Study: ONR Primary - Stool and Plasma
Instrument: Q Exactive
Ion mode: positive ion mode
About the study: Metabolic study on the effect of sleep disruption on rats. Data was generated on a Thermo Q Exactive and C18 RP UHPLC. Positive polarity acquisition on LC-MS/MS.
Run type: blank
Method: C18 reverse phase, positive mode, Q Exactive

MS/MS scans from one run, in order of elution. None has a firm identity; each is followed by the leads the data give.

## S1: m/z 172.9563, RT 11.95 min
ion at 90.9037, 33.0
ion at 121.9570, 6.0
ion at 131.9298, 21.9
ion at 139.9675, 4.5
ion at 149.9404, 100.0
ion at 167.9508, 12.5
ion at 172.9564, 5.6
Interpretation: Reads as inorganic or metal-containing ion.

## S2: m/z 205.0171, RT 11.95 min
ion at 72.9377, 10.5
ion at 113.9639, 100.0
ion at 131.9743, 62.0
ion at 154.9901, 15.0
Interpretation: Reads as inorganic or metal-containing ion.

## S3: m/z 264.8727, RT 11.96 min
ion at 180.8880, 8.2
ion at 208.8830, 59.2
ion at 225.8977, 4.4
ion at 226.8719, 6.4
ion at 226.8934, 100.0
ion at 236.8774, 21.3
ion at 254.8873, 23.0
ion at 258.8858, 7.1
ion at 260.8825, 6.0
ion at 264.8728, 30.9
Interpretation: Reads as inorganic or metal-containing ion.

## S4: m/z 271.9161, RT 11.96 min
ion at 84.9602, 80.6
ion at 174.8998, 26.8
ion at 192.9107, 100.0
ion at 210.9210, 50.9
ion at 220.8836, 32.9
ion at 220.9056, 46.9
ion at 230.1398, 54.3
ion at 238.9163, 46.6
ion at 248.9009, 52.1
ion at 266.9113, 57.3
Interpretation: Reads as inorganic or metal-containing ion.

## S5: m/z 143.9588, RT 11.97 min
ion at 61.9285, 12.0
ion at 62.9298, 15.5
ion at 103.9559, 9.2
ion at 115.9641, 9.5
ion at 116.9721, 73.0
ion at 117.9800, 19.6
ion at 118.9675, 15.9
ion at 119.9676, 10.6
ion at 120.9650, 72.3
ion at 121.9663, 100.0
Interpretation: Reads as inorganic or metal-containing ion.

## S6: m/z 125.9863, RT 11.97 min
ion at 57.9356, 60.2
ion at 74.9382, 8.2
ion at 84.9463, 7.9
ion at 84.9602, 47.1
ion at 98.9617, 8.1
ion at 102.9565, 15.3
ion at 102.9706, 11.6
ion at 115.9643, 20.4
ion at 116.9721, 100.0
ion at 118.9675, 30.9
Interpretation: Reads as inorganic or metal-containing ion.

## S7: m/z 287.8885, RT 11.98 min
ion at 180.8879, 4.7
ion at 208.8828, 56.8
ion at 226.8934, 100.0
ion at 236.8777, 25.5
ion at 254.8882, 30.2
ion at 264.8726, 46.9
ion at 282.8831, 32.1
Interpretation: Reads as inorganic or metal-containing ion.

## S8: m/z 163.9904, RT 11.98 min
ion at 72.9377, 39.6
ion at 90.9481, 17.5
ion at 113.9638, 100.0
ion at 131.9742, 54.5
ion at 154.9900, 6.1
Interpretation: Reads as inorganic or metal-containing ion.
